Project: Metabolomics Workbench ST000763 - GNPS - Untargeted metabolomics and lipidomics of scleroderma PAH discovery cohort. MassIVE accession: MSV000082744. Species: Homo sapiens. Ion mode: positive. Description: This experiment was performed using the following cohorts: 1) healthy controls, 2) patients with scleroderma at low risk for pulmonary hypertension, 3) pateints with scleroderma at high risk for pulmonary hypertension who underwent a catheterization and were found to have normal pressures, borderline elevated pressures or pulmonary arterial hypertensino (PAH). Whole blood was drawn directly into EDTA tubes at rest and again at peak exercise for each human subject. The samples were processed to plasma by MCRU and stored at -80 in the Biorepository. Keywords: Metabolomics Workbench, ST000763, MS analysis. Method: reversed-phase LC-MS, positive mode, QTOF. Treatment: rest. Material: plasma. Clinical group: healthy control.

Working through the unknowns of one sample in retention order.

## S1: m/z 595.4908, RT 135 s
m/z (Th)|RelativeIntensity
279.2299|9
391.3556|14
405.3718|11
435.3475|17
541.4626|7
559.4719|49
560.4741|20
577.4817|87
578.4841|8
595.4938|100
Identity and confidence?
Likely formula C36H66O6 ([M+H]+, ion C36H67O6+).
Peaks: m/z 391.3556 C26H47O2+; m/z 405.3718 C27H49O2+ (C9H18O4 lost); m/z 435.3475 C27H47O4+ (C9H20O2 lost); m/z 541.4626 C36H61O3+ (3 H2O lost); m/z 559.4719 C36H63O4+ (2 H2O lost); m/z 577.4817 C36H65O5+ (H2O lost); m/z 595.4938 C36H67O6+ (precursor)

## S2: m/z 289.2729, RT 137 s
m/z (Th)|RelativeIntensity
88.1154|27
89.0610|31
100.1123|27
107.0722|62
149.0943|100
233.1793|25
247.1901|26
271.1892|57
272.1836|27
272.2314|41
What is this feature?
Ion formula probably C17H37O3+. This scan alone may not settle the call.

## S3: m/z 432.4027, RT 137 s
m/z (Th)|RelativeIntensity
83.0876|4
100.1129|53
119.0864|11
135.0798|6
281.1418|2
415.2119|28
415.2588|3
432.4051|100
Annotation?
Ion formula probably C25H54NO4+.
Peaks: m/z 100.1129 C6H14N+; m/z 119.0864 C9H11+; m/z 135.0798 C9H11O+; m/z 432.4051 C25H54NO4+ (precursor)

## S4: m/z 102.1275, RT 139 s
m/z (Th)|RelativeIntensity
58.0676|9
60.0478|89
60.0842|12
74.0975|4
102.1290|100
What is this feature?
Ion formula probably C6H16N+.

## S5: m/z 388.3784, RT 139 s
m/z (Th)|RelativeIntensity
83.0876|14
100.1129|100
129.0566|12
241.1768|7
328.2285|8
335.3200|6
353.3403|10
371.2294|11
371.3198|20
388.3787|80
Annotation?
Ion formula probably C23H50NO3+.
Peaks: m/z 100.1129 C6H14N+; m/z 353.3403 C23H45O2+ (H2O + NH3 lost); m/z 388.3787 C23H50NO3+ (precursor)

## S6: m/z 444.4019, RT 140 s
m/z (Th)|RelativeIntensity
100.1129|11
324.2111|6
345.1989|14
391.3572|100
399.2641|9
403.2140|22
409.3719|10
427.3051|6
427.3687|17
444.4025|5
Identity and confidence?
Likely formula C26H50O4 ([M+NH4]+, ion C26H54NO4+). Likely class: Fatty Acyls. This scan alone may not settle the call.
Peaks: m/z 391.3572 C26H47O2+ (2 H2O + NH3 lost); m/z 444.4025 C26H54NO4+ (precursor)

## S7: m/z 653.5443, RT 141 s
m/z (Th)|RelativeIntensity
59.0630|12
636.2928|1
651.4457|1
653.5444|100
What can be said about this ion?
Ion formula probably C38H73N2O6+. This ion alone may not settle the call.

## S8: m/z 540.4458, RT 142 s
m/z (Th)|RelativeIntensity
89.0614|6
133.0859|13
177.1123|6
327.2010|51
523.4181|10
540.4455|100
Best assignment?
Likely formula C28H58O8 ([M+NH4]+, ion C28H62NO8+).
Peaks: m/z 327.2010 C14H31O8+; m/z 523.4181 C28H59O8+ (NH3 lost); m/z 540.4455 C28H62NO8+ (precursor)
Chance of each structure for C28H58O8 [M+NH4]+: CCCCCCCCCCCCCCOCCOCCOCCOCCOCCOCCOCCO 26%; CCCCCCCCCCCCC(C)OCCOCCOCCOCCOCCOCCOCCO (in silico) 6%; other 68%

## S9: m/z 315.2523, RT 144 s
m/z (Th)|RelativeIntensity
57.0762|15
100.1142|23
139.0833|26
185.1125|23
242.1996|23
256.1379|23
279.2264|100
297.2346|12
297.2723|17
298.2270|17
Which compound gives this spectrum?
Ion formula probably C18H35O4+. Much of the strong signal is not assigned to this ion.

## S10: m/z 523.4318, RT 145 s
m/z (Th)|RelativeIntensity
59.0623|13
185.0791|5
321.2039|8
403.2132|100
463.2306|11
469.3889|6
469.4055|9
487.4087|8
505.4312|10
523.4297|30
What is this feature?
Ion formula probably C32H59O5+. This scan alone may not settle the call.

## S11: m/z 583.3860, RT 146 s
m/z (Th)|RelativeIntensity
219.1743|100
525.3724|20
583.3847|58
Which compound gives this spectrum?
Ion formula probably C33H51N4O5+.
Peaks: m/z 219.1743 C15H23O+; m/z 525.3724 C32H49N2O4+ (CH2N2O lost); m/z 583.3847 C33H51N4O5+ (precursor)
Chance of each structure for C33H47N3O5 [M+NH4]+: CC(C)(C)c1cc(Cn2c(=O)[nH]c(=O)n(Cc3cc(C(C)(C)C)c(O)c(C(C)(C)C)c3)c2=O)cc(C(C)(C)C)c1O 46%; other 54%

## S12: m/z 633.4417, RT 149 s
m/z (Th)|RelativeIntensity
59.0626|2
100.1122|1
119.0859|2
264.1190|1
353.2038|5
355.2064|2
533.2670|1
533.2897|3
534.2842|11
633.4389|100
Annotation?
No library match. No confident formula. By mass alone: 119.0859 C9H11+, 100.1122 C6H14N+.

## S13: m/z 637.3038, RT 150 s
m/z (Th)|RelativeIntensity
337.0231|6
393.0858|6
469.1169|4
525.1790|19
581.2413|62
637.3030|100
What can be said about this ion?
Ion formula probably C33H51O8P2+. This ion alone may not settle the call.
Peaks: m/z 337.0231 C11H15O8P2+; m/z 393.0858 C15H23O8P2+; m/z 469.1169 C21H27O8P2+ (C12H24 lost); m/z 525.1790 C25H35O8P2+ (C8H16 lost); m/z 581.2413 C29H43O8P2+ (C4H8 lost); m/z 637.3030 C33H51O8P2+ (precursor)

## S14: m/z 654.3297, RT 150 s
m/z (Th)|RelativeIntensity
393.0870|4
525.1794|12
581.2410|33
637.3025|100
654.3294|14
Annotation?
Ion formula probably C33H54NO8P2+.
Peaks: m/z 393.0870 C15H23O8P2+; m/z 525.1794 C25H35O8P2+ (C8H19N lost); m/z 581.2410 C29H43O8P2+ (C4H11N lost); m/z 637.3025 C33H51O8P2+ (NH3 lost); m/z 654.3294 C33H54NO8P2+ (precursor)
Chance of each structure for C33H50O8P2 [M+NH4]+: CC(C)(C)c1ccc(OP2(=O)OCC3(CO2)COP(=O)(Oc2ccc(C(C)(C)C)cc2C(C)(C)C)OC3)c(C(C)(C)C)c1 38%; other 62%

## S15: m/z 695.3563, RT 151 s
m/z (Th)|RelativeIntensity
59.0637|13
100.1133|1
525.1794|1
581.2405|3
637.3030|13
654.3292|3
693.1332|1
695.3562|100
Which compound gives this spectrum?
Ion formula probably C35H57N2O8P2+. This ion alone may not settle the call.
Peaks: m/z 525.1794 C25H35O8P2+ (C10H22N2 lost); m/z 581.2405 C29H43O8P2+ (C6H14N2 lost); m/z 637.3030 C33H51O8P2+ (C2H6N2 lost); m/z 654.3292 C33H54NO8P2+ (C2H3N lost); m/z 695.3562 C35H57N2O8P2+ (precursor)

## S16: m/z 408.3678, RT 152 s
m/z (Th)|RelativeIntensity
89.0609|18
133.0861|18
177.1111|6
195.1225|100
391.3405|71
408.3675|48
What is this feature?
[M+NH4]+ of C22H46O5; a weak lead is 2-[2-[2-(2-tetradecoxyethoxy)ethoxy]ethoxy]ethanol, CCCCCCCCCCCCCCOCCOCCOCCOCCO or something close to it. Likely class: Organooxygen compounds.
Peaks: m/z 195.1225 C8H19O5+; m/z 391.3405 C22H47O5+ (NH3 lost); m/z 408.3675 C22H50NO5+ (precursor)
Chance of each structure for C22H46O5 [M+NH4]+: 2-[2-[2-(2-tetradecoxyethoxy)ethoxy]ethoxy]ethanol, CCCCCCCCCCCCCCOCCOCCOCCOCCO 51%; other 49%

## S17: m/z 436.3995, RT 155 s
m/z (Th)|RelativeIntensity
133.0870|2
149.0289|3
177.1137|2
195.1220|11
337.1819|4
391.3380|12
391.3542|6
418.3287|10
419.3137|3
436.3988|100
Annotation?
Ion formula probably C24H54NO5+. This scan alone may not settle the call.

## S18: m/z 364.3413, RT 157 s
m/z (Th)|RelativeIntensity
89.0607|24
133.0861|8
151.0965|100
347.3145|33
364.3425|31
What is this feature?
Likely 2-[2-(2-tetradecoxyethoxy)ethoxy]ethanol, CCCCCCCCCCCCCCOCCOCCOCCO or a close isomer (C20H42O4, [M+NH4]+). Likely class: Organooxygen compounds.
Peaks: m/z 151.0965 C6H15O4+; m/z 347.3145 C20H43O4+ (NH3 lost); m/z 364.3425 C20H46NO4+ (precursor)
Chance of each structure for C20H42O4 [M+NH4]+: 2-[2-(2-tetradecoxyethoxy)ethoxy]ethanol, CCCCCCCCCCCCCCOCCOCCOCCO 72%; other 28%

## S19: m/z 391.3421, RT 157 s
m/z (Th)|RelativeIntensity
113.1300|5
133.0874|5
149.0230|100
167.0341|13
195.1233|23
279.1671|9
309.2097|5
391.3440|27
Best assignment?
Ion formula C22H47O5+; adduct and structure open. This scan alone may not settle the call.

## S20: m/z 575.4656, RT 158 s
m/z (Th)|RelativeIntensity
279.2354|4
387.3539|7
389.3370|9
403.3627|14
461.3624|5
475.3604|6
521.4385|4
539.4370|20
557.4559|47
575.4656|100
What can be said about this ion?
Ion formula probably C36H63O5+. This scan alone may not settle the call.

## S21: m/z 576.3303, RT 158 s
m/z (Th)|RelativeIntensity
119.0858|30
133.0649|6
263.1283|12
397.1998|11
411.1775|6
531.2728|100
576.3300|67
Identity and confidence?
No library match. Formula candidates: C28H51NO9P+ (score 0.14, explains 90%). Neutral losses: C2H7N to 531.2728. By mass alone: 119.0858 C9H11+.

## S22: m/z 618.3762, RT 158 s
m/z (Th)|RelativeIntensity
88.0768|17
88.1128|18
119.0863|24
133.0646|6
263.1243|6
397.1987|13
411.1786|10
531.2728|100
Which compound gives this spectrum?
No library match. No confident formula. By mass alone: 119.0863 C9H11+, 88.1128 C5H14N+, 88.0768 C4H10NO+.

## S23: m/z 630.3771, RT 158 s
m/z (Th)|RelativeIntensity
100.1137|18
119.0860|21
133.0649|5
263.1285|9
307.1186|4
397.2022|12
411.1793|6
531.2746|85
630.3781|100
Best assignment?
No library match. Formula candidates: C39H52NO6+ (score 0.16, explains 88%). By mass alone: 119.0860 C9H11+.

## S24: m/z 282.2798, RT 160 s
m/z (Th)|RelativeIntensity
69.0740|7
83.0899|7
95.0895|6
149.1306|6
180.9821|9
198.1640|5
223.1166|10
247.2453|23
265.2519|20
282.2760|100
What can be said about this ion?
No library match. No confident formula.

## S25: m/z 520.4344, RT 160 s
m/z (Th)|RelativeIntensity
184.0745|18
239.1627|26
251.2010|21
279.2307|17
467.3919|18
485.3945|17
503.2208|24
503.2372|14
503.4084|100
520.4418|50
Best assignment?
Ion formula probably C32H58NO4+. This spectrum alone may not be enough to confirm it.
Peaks: m/z 251.2010 C16H27O2+; m/z 279.2307 C18H31O2+; m/z 467.3919 C32H51O2+ (2 H2O + NH3 lost); m/z 503.4084 C32H55O4+ (NH3 lost); m/z 520.4418 C32H58NO4+ (precursor)

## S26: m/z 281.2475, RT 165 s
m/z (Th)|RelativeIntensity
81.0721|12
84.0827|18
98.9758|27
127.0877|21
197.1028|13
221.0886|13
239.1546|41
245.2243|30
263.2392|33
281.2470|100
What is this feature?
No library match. No confident formula. Neutral losses: H2O to 263.2392.

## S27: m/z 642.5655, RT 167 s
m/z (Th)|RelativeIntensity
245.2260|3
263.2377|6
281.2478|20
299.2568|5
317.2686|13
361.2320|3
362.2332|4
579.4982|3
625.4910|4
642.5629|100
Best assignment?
Ion formula probably C38H76NO6+.
Peaks: m/z 245.2260 C18H29+; m/z 263.2377 C18H31O+; m/z 281.2478 C18H33O2+; m/z 299.2568 C18H35O3+; m/z 317.2686 C18H37O4+; m/z 579.4982 C36H67O5+ (C2H9NO lost); m/z 642.5629 C38H76NO6+ (precursor)
Chance of each structure for C38H72O6 [M+NH4]+: 4,7-di(decanoyloxy)octyl decanoate, CCCCCCCCCC(=O)OCCCC(CCC(C)OC(=O)CCCCCCCCC)OC(=O)CCCCCCCCC 7%; octyl 9,10-di(hexanoyloxy)octadecanoate, CCCCCCCCOC(=O)CCCCCCCC(OC(=O)CCCCC)C(CCCCCCCC)OC(=O)CCCCC 4%; other 89%

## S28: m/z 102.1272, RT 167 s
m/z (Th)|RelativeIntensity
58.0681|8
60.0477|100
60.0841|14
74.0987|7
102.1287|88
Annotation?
Ion formula probably C6H16N+.

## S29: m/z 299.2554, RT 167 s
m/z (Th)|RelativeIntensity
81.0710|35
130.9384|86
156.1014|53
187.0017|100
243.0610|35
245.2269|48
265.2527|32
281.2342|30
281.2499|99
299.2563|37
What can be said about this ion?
Ion formula probably C18H35O3+. This scan alone may not settle the call.

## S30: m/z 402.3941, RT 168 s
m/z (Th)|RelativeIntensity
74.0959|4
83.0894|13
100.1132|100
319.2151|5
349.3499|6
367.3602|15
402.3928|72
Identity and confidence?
Ion formula probably C24H52NO3+. This scan alone may not settle the call.
Peaks: m/z 74.0959 C4H12N+; m/z 100.1132 C6H14N+; m/z 402.3928 C24H52NO3+ (precursor)
Chance of each structure: 24-hydroxytetracosanoate, O=C(O)CCCCCCCCCCCCCCCCCCCCCCCO as [M+NH4]+ 11%; CC(C)CN(C)COC(C)CC(OC(C)(C)CCOC(C)C(C)C)C(C)(C)C as [M+H]+ 11%; 5-hydroxytetracosanoic acid, CCCCCCCCCCCCCCCCCCCC(O)CCCC(=O)O as [M+NH4]+ 5%; hydroxytetracosanoate, CCCCCCCCCCCCCCCCCCCCCCC(O)C(=O)O as [M+NH4]+ 3%; other 70%

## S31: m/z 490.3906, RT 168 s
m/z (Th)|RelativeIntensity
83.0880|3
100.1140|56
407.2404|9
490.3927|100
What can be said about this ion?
Ion formula probably C30H52NO4+. This scan alone may not settle the call.

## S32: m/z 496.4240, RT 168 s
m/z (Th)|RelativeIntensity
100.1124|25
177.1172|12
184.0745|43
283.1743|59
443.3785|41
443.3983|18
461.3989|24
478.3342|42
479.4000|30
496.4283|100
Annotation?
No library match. No confident formula. Neutral losses: NH3 to 479.4000. By mass alone: 100.1124 C6H14N+.

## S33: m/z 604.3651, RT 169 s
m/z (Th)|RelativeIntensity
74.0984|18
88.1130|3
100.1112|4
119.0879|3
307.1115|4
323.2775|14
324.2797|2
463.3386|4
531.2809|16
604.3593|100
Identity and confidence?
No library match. No confident formula. By mass alone: 100.1112 C6H14N+, 88.1130 C5H14N+.

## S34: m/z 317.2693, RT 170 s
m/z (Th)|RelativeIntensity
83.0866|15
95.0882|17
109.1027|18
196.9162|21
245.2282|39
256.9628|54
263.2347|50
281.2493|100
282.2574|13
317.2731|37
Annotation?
[M+H]+ of C18H36O4; a weak lead is 9,10-Dihydroxystearic acid, CCCCCCCCC(O)C(O)CCCCCCCC(=O)O or something close to it.
